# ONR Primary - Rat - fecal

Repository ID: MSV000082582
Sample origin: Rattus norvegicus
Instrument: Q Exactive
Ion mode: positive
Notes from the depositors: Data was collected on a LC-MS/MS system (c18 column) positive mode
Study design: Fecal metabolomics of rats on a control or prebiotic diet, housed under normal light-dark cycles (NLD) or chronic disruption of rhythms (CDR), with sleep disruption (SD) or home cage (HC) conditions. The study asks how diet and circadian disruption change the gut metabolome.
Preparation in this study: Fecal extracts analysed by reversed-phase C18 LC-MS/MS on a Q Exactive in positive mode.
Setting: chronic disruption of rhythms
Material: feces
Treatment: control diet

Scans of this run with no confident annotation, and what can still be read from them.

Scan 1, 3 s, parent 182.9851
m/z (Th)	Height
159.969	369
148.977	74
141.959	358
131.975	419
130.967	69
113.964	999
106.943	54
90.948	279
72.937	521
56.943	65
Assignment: Reads as inorganic or metal-containing ion. (p = 0.80)

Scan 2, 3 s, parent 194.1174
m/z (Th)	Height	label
194.118	999	C11H16NO2+ precursor
135.044	579	C8H7O2+ (loss of C3H9N)
58.066	163	C3H8N+
Assignment: Tentatively (4-carboxyphenyl)methyl-trimethylazanium, C[N+](C)(C)Cc1ccc(C(=O)O)cc1 or a related isomer (C11H16NO2, [M]+). (p = 0.52).
Ranked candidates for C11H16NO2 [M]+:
  (4-carboxyphenyl)methyl-trimethylazanium, C[N+](C)(C)Cc1ccc(C(=O)O)cc1: 0.48
  (3-carboxyphenyl)methyl-trimethylazanium, C[N+](C)(C)Cc1cccc(C(=O)O)c1: 0.06
  something else: 0.46

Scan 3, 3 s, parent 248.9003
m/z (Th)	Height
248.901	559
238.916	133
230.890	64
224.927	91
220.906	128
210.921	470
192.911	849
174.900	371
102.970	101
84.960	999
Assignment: Reads as inorganic or metal-containing ion. (p = 0.80)

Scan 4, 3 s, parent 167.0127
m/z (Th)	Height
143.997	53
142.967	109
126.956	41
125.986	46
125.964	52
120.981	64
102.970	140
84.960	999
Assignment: Reads as inorganic or metal-containing ion. (p = 0.80)

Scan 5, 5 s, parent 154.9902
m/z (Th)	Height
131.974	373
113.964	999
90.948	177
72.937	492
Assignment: Reads as inorganic or metal-containing ion. (p = 0.80)

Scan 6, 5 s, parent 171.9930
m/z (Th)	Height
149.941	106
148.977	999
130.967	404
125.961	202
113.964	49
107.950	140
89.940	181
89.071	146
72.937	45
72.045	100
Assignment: Reads as inorganic or metal-containing ion. (p = 0.80)

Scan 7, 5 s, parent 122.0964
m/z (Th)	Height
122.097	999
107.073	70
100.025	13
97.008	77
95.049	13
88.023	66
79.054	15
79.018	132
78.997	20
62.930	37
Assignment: Likely formula C8H11N ([M+H]+, ion C8H12N+).

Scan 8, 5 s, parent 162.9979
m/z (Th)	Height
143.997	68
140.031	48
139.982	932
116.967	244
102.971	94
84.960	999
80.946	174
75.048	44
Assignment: Reads as inorganic or metal-containing ion. This scan alone may not settle the call. (p = 0.78)

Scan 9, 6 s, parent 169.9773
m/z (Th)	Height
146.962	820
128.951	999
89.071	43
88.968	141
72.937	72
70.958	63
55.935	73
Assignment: Reads as inorganic or metal-containing ion. (p = 0.80)

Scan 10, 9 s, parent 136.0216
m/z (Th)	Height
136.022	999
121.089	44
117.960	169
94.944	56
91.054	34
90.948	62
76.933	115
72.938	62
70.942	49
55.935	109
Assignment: Reads as inorganic or metal-containing ion. (p = 0.80)

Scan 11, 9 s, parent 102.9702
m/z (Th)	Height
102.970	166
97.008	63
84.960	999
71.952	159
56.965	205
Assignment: Reads as inorganic or metal-containing ion. (p = 0.80)

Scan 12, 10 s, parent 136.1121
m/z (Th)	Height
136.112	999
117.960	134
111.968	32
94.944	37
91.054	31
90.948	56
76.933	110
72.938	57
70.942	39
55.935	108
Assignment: Ion formula probably C9H14N+.

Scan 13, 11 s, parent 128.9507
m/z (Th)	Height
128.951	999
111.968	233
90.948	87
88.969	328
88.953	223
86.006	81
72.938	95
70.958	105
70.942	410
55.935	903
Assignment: Reads as inorganic or metal-containing ion. (p = 0.80)

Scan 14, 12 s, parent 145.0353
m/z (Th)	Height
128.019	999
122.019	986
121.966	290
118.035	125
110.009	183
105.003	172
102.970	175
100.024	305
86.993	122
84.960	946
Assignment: Probably not a sample metabolite as such: magnesium adduct ion, MgC5H8NONa+. (p = 0.56)

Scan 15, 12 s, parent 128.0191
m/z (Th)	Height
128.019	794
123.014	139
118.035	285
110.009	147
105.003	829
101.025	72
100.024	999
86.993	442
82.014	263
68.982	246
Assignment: Probably not a sample metabolite as such: magnesium adduct ion, MgC3H6NO3+. (p = 0.73)

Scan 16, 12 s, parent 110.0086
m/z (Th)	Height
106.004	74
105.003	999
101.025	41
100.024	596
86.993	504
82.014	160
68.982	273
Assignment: Probably not a sample metabolite as such: magnesium adduct ion, MgC3H4NO2+. (p = 0.96)

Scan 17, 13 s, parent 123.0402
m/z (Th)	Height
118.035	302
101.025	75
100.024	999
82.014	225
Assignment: Probably not a sample metabolite as such: magnesium adduct ion, MgC4H7N2O+. (p = 0.89)

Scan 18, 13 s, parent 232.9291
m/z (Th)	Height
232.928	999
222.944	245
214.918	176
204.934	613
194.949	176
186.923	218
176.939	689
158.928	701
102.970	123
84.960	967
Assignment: Reads as inorganic or metal-containing ion. (p = 0.80)

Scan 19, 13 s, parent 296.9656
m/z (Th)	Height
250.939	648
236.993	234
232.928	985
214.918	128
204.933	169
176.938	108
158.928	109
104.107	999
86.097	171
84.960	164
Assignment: Reads as inorganic or metal-containing ion. (p = 0.80)

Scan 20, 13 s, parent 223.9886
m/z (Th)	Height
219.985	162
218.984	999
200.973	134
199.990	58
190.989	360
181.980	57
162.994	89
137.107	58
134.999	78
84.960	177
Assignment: Reads as metal adduct ion. (p = 0.58)

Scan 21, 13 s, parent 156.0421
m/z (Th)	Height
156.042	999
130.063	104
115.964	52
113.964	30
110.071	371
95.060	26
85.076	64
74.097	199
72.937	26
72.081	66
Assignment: Reads as inorganic or metal-containing ion. This scan alone may not settle the call. (p = 0.78)

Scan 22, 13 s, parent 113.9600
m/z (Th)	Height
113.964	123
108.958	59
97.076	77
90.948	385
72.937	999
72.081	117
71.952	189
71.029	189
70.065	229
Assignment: Reads as inorganic or metal-containing ion. (p = 0.80)

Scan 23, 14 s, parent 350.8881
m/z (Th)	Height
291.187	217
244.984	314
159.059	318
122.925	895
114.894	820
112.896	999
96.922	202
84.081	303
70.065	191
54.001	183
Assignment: Reads as inorganic or metal-containing ion. (p = 0.65)

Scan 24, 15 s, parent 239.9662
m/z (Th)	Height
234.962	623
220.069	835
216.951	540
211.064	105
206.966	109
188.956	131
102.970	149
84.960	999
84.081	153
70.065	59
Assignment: Reads as inorganic or metal-containing ion. This scan alone may not settle the call. (p = 0.78)

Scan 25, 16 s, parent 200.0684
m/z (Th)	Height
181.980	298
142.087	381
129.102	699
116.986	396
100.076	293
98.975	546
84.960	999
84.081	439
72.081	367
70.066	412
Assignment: Ion formula probably C7H15KNO3+. Another ion of the same compound would help confirm this. Some main peaks are unassigned, so the spectrum may be mixed.

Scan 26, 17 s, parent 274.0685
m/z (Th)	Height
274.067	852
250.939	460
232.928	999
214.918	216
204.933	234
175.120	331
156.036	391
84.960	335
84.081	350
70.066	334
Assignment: By mass alone: 84.081 C5H10N+, 70.066 C4H8N+. Commonly read as 84.081 (lysine or pipecolate immonium), 70.066 (proline immonium), though other structures fit. No formula scored well. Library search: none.

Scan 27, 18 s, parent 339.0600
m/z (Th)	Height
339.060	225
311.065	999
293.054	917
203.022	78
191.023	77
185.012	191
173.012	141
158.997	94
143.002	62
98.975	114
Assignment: Reads as metal adduct ion. (p = 0.72)

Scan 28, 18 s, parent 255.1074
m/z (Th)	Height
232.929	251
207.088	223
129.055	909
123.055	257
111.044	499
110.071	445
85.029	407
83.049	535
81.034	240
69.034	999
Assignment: By mass alone: 123.055 C6H7N2O+, 110.071 C5H8N3+. Commonly read as 110.071 (histidine immonium), though other structures fit. No formula scored well. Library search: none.

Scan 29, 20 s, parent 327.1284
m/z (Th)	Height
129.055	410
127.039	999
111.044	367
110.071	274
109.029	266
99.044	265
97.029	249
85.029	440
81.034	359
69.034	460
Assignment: By mass alone: 129.055 C6H9O3+, 127.039 C6H7O3+, 111.044 C6H7O2+, 110.071 C5H8N3+, 109.029 C6H5O2+, 99.044 C5H7O2+, 97.029 C5H5O2+, 85.029 C4H5O2+, 81.034 C5H5O+, 69.034 C4H5O+. Commonly read as 110.071 (histidine immonium), though other structures fit. No formula scored well. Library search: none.

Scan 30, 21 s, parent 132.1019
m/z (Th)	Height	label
113.964	69
90.948	41
90.055	260	C3H8NO2+ (loss of C3H6)
86.097	999	C5H12N+ (loss of CH2O2)
72.937	114
Assignment: Tentatively Leucine, CC(C)CC(N)C(=O)O or a related isomer (C6H13NO2, [M+H]+). (p = 0.54).
Ranked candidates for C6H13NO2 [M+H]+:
  Leucine, CC(C)CC(N)C(=O)O: 0.54
  Isoleucine, CCC(C)C(N)C(=O)O: 0.06
  something else: 0.40
